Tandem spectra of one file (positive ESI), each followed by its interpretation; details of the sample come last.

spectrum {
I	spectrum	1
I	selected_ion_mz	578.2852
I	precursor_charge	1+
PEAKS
93.0702	15
95.0858	17
109.1011	13
119.0858	11
120.9662	790
121.1013	13
133.1014	11
135.1168	12
145.9978	45 <C2H6NNaO3P+>
164.0083	893 <C2H8NNaO4P+>
176.9922	45 <C3H7NaO5P+>
204.9876	21
222.9979	73 <C4H9NaO7P+>
415.2845	620 <C26H39O4+ (loss of C2H7NNaO4P)>
437.2661	999 <C26H38NaO4+ (loss of C2H8NO4P)>
455.2760	29
489.2376	460
535.2430	340 <C26H41NaO8P+ (loss of C2H5N)>
}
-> Ion formula probably C28H46NNaO8P+. Eluted at 16.6 min.

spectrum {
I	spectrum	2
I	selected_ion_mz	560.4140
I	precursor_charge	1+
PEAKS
93.0701	21
103.0392	999 <C4H7O3+>
121.0650	402 <C8H9O+>
133.0860	302
135.0805	27
147.0654	50 <C6H11O4+>
147.0806	120 <C10H11O+>
149.0963	31
163.1121	46 <C11H15O+>
165.0912	287 <C10H13O2+>
177.1124	44
191.1063	15
207.1382	16
209.1173	65 <C12H17O3+>
247.2057	193 <C17H27O+>
261.2217	216 <C18H29O+>
291.2320	126 <C19H31O2+>
305.2478	180 <C20H33O2+>
}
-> Ion formula probably C30H58NO8+. Confidence 0.59. Eluted at 16.4 min.
Ranked candidates for C30H54O8 [M+NH4]+: CCCCCCCCCCc1ccc(OCCOCCOCCOCCOCCOCCOCCO)cc1 (in silico): 7%; CCCCCCCC(C)(C)c1ccc(OCCOCCOCCOCCOCCOCCOCCO)cc1 (in silico): 3%; none of these: 90%

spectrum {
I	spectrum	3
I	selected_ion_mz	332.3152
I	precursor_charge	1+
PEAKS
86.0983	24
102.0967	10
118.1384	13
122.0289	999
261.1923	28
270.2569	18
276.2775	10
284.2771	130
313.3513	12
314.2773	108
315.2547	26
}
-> Ion formula probably C19H42NO3+. A better scan would help confirm this. Much of the strong signal is not assigned to this ion. Eluted at 16.2 min.

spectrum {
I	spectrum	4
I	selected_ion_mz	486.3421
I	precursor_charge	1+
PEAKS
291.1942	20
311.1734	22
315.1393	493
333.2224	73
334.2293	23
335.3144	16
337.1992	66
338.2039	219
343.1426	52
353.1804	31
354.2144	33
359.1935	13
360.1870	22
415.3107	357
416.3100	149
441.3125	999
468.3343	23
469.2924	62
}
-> Ion formula probably C26H48NO7+. A better scan would help confirm this. Eluted at 16.8 min.

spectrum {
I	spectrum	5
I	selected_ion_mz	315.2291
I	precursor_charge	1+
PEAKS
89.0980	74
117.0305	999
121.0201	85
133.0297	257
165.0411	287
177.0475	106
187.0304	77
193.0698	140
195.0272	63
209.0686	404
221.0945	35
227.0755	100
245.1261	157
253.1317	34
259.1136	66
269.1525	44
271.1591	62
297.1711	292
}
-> [M+Na]+ of C19H32O2; best candidate, uncertain: Androstane-3,17-diol, CC12CCC3C(CCC4CC(O)CCC43C)C1CCC2O. Much of the strong signal is not assigned to this ion. Eluted at 16.4 min.

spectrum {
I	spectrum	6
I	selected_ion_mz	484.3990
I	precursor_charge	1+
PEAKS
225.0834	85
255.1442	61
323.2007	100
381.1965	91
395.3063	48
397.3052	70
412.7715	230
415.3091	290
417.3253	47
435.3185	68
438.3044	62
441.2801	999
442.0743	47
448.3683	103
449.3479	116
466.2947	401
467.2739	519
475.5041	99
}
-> Ion formula probably C28H54NO5+. A better scan would help confirm this. Much of the strong signal is not assigned to this ion. Eluted at 16.6 min.

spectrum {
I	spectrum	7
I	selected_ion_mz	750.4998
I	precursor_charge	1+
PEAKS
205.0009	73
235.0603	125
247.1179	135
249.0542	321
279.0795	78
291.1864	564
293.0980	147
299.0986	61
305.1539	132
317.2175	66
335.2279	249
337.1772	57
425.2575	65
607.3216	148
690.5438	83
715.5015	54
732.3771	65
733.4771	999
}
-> Ion formula C38H72NO13+; adduct and structure open. A better scan would help confirm this. Eluted at 16.3 min.

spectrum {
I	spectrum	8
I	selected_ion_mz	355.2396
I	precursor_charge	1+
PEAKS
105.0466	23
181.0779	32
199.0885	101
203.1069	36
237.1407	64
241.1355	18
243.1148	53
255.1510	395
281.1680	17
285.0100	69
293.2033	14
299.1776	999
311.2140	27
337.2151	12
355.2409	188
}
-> Reads as calcium adduct ion (CaC18H37NO3+). Confidence 0.71. Eluted at 16.7 min.

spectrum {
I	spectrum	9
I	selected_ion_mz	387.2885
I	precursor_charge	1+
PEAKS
91.0545	336 <C7H7+>
93.0701	469 <C7H9+>
95.0857	427 <C7H11+>
105.0700	294 <C8H9+>
107.0856	287 <C8H11+>
109.1013	150 <C8H13+>
117.0701	148 <C9H9+>
119.0856	340 <C9H11+>
121.1013	227 <C9H13+>
131.0856	245 <C10H11+>
133.1013	249 <C10H13+>
135.1171	102 <C10H15+>
145.1013	168 <C11H13+>
147.1170	121 <C11H15+>
159.1170	105 <C12H15+>
315.2292	148
351.2060	999
387.2881	367 <precursor>
}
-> Ion formula C25H39O3+; adduct and structure open. Confidence 0.99. Eluted at 16.3 min.

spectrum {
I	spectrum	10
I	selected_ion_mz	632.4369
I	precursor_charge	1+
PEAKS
177.0741	21
209.0463	19
219.0566	42
247.1725	26
291.1636	134
317.2332	21
335.2257	111 <C23H29NO+•>
341.1618	20
403.2001	187
485.4171	27
489.2333	34
529.3754	999 <C29H53O8+ (loss of C4H9NO2)>
530.3785	34
541.3193	18
559.2255	79
597.3444	39
614.3422	61
615.3903	183
}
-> Ion C33H62NO10+, likely [M+NH4]+ of C33H58O10; structure open. A better scan would help confirm this. Confidence 0.80. Eluted at 16.0 min.
Ranked candidates for C33H58O10 [M+NH4]+: CCCCCCCCCc1ccc(OCCOCCOCCOCCOCCOCCOCCOCCC(=O)OC)cc1: 34%; CCCCCCCCCc1ccc(OCCOCCOCCOCCOCCOCCOCCOCCOCC=O)cc1: 5%; CCCCCCCCCc1ccc(OCCOCCOCCOCCOCCOCCOCCOCCOC(C)=O)cc1: 3%; none of these: 58%

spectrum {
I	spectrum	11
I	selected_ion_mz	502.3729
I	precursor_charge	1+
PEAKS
93.0700	55 <C7H9+>
119.0856	70 <C9H11+>
121.0649	579 <C8H9O+>
133.0859	999
147.0804	130 <C10H11O+>
149.0964	65 <C10H13O+>
163.1119	49 <C11H15O+>
165.0911	749 <C10H13O2+>
177.1120	194
203.1792	95 <C15H23+>
209.1171	268 <C12H17O3+>
247.2056	354 <C17H27O+>
269.2259	51 <C20H29+>
271.1541	62 <C14H23O5+>
291.2317	692
315.1805	57 <C16H27O6+ (loss of C11H25NO)>
359.2059	312 <C18H31O7+ (loss of C9H21N)>
361.2732	400
}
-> [M+NH4]+ of C27H48O7; a weak lead is CCCCCCCCCc1ccc(OCCOCCOCCOCCOCCOCCO)cc1 or something close to it. Likely class: Benzene and substituted derivatives. Confidence 0.51. Eluted at 16.2 min.
Ranked candidates for C27H48O7 [M+NH4]+: CCCCCCCCCc1ccc(OCCOCCOCCOCCOCCOCCO)cc1: 37%; CCCCCCC(C)(C)c1ccc(OCCOCCOCCOCCOCCOCCO)cc1: 29%; CCC(C)CCC(CC)c1ccc(OCCOCCOCCOCCOCCOCCO)cc1: 4%; none of these: 30%

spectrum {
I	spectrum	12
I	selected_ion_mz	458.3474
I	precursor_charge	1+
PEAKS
93.0695	43 <C7H9+>
99.0436	34
121.0648	999 <C8H9O+>
133.0858	474
135.0807	69 <C9H11O+>
147.0806	205 <C10H11O+>
149.0958	53 <C10H13O+>
165.0910	580 <C10H13O2+>
199.1322	114 <C11H19O3+>
209.1164	78 <C12H17O3+>
227.1293	29
247.2054	257 <C17H27O+>
270.2795	120 <C17H36NO+ (loss of C8H12O5)>
288.2885	59 <C17H38NO2+ (loss of C8H10O4)>
291.2311	159
304.2846	30
315.1815	56 <C16H27O6+ (loss of C9H21N)>
316.3233	33
}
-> [M+NH4]+ of C25H44O6; a weak lead is CCCCCCC(C)(C)c1ccc(OCCOCCOCCOCCOCCO)cc1 or something close to it. Likely class: Benzene and substituted derivatives. Confidence 0.52. Eluted at 16.7 min.
Ranked candidates for C25H44O6 [M+NH4]+: CCCCCCC(C)(C)c1ccc(OCCOCCOCCOCCOCCO)cc1: 31%; CCCCCCCCCc1ccc(OCCOCCOCCOCCOCCO)cc1: 11%; CCCCCC(C)(CC)c1ccc(OCCOCCOCCOCCOCCO)cc1: 4%; CCC(C)CCC(CC)c1ccc(OCCOCCOCCOCCOCCO)cc1: 4%; none of these: 50%

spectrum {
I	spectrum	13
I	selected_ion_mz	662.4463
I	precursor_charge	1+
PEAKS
103.0390	420 <C4H7O3+>
117.0547	999 <C5H9O3+>
117.0910	42 <C6H13O2+>
121.0649	175 <C8H9O+>
133.0858	134 <C6H13O3+>
147.0653	39
147.0804	118 <C10H11O+>
149.0959	49 <C10H13O+>
161.0808	133 <C7H13O4+>
165.0910	202 <C10H13O2+>
191.1065	36
205.1071	40 <C9H17O5+>
209.1171	78 <C12H17O3+>
247.2056	313 <C17H27O+>
249.1331	47 <C11H21O6+>
261.2213	85 <C18H29O+>
291.2317	477 <C19H31O2+>
305.2475	117 <C20H33O2+>
}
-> [M+NH4]+ of C34H60O11; a weak lead is CCCCCCCCCc1ccc(OCCOCCOCCOCCOCCOCCOCCOCCOCC(=O)OC)cc1 or something close to it. Likely class: Phenol ethers. Confidence 0.52. Eluted at 16.8 min.
Ranked candidates for C34H60O11 [M+NH4]+: CCCCCCCCCc1ccc(OCCOCCOCCOCCOCCOCCOCCOCCOCC(=O)OC)cc1: 41%; CCCCCCCCCc1ccc(OCCOCCOCCOCCOCCOCCOCCOCCOCCC(=O)O)cc1: 17%; none of these: 42%

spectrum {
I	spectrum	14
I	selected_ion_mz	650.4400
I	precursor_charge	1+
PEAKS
103.0390	999 <C4H7O3+>
104.0424	186
105.0430	52
121.0648	87 <C8H9O+>
122.0681	38
133.0858	24
147.0651	38
147.0804	43 <C10H11O+>
148.0840	26
149.0956	18
165.0909	51 <C10H13O2+>
166.0943	18
247.2054	103 <C17H27O+>
248.2091	101
249.2124	30
291.2316	48 <C19H31O2+>
292.2349	68
293.2388	27
}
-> Ion formula probably C40H60NO6+. A better scan would help confirm this. Confidence 0.77. Eluted at 16.1 min.

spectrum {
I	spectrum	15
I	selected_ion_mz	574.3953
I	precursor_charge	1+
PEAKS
121.0649	450 <C8H9O+>
133.0859	681 <C6H13O3+>
147.0804	183 <C10H11O+>
165.0910	510 <C10H13O2+>
167.9796	280
176.9925	59
177.1123	137 <C8H17O4+>
184.0733	151 <C9H12O4+•>
185.0772	58
185.9902	68
205.1069	82 <C9H17O5+>
209.1171	204 <C12H17O3+>
247.2055	599 <C17H27O+>
291.2317	780 <C19H31O2+>
403.2325	101 <C20H35O8+ (loss of C10H21NO)>
463.2220	999
485.2039	151
528.2463	572
}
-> Ion formula probably C30H56NO9+. Confidence 0.88. Eluted at 16.0 min.

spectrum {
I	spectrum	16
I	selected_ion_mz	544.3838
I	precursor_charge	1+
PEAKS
184.0101	82
209.1193	20
219.1326	43
291.2037	124
315.1393	339
333.2073	45
335.1942	72
350.2132	20
377.3090	30
401.1669	188
403.2267	45
404.2107	30
421.2452	36
441.3068	999 <C24H43NO6+•>
485.3784	22
509.3064	46
526.3950	124
527.3806	337 <C29H53NO7+•>
}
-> Ion formula probably C29H54NO8+. A better scan would help confirm this. Confidence 0.69. Eluted at 16.8 min.

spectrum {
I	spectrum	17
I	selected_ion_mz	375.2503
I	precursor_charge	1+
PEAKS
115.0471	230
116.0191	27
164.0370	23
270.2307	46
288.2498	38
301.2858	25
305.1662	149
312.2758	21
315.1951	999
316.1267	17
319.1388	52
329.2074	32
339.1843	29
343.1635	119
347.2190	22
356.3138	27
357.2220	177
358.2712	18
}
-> Ion formula C21H36NaO4+; adduct and structure open. This ion alone may not settle the call. Eluted at 16.7 min.

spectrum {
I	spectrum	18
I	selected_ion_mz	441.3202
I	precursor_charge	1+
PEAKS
93.0698	44 <C7H9+>
121.0649	999 <C8H9O+>
133.0858	662
135.0804	70 <C9H11O+>
147.0804	163 <C10H11O+>
149.0961	77 <C10H13O+>
163.1124	37
165.0910	684 <C10H13O2+>
177.1126	53
209.1172	151 <C12H17O3+>
227.1283	33
247.2055	313 <C17H27O+ (loss of C8H18O5)>
291.2317	300 <C19H31O2+ (loss of C6H14O4)>
315.1806	131 <C16H27O6+ (loss of C9H18)>
352.2081	42
367.1983	35
381.2170	75
405.3344	46
}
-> [M+H]+ of C25H44O6; a weak lead is CCCCCCCCCc1ccc(OCCOCCOCCOCCOCCO)cc1 or something close to it. Likely class: Phenol ethers. Confidence 0.52. Eluted at 16.5 min.
Ranked candidates for C25H44O6 [M+H]+: CCCCCCCCCc1ccc(OCCOCCOCCOCCOCCO)cc1: 11%; CCCCCCC(C)(C)c1ccc(OCCOCCOCCOCCOCCO)cc1: 9%; CCC(C)CCC(CC)c1ccc(OCCOCCOCCOCCOCCO)cc1: 4%; none of these: 76%

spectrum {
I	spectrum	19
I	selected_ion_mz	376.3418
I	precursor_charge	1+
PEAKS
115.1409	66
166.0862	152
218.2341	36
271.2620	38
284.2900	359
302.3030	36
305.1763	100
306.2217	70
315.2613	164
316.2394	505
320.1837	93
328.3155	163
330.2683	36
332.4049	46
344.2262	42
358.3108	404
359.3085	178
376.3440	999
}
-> Ion formula C21H46NO4+; adduct and structure open. A better scan would help confirm this. Eluted at 16.7 min.

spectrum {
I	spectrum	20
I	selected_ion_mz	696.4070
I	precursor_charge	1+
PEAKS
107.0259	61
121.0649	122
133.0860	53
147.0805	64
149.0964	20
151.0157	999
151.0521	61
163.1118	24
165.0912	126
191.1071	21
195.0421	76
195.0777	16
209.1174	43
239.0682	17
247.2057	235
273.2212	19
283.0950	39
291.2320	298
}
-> Fragments with one fitting formula: 133.0860 C6H13O3+, 121.0649 C8H9O+. Formula candidates: C33H63NO12P+, score 0.26. Eluted at 16.6 min.

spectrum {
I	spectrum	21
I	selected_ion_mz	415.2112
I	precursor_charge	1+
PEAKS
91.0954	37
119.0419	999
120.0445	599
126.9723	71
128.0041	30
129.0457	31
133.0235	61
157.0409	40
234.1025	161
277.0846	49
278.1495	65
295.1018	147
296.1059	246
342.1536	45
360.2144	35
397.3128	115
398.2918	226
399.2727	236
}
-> Ion formula probably C24H31O6+. A better scan would help confirm this. Much of the strong signal is not assigned to this ion. Eluted at 16.9 min.

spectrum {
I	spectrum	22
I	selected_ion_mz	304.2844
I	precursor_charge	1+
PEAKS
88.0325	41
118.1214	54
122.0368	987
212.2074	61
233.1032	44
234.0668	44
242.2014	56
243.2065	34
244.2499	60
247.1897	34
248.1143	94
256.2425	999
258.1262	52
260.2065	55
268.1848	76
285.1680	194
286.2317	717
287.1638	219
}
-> Ion formula C17H38NO3+; adduct and structure open. A better scan would help confirm this. Much of the strong signal is not assigned to this ion. Eluted at 16.2 min.

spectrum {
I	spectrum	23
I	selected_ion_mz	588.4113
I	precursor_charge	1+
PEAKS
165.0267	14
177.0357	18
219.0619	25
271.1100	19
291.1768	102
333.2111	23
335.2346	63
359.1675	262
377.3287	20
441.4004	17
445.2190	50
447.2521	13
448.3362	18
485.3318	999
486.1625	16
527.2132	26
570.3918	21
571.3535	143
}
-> Ion formula probably C31H58NO9+. A better scan would help confirm this. Eluted at 16.3 min.

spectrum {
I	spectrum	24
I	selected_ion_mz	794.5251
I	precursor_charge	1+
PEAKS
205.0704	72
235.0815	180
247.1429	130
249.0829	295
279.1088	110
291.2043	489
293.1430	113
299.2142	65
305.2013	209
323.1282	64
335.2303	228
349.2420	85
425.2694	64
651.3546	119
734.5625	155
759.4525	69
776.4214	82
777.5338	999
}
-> Ion formula C40H76NO14+; adduct and structure open. A better scan would help confirm this. Eluted at 16.1 min.

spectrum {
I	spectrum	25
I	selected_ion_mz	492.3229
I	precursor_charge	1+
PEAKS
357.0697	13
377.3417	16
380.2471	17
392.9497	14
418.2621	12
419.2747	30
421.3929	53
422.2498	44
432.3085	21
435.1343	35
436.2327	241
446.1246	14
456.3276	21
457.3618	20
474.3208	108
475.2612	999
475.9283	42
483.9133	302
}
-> Ion formula probably C28H47NO4P+. This ion alone may not settle the call. Much of the strong signal is not assigned to this ion. Eluted at 16.5 min.

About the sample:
Species: Homo sapiens
MS platform: LTQ Orbitrap Velos
Preparation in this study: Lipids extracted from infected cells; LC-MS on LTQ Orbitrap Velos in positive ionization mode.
Sample metadata: material: cells; strain: 2B4; treatment: icSARS-CoV delta ORF6 mutant infection; time: 48 h post-infection; dose: MOI 5; method: lipidomics, positive ionization, LTQ Orbitrap Velos
Study: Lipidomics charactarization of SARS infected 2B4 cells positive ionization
Keywords: proteomics
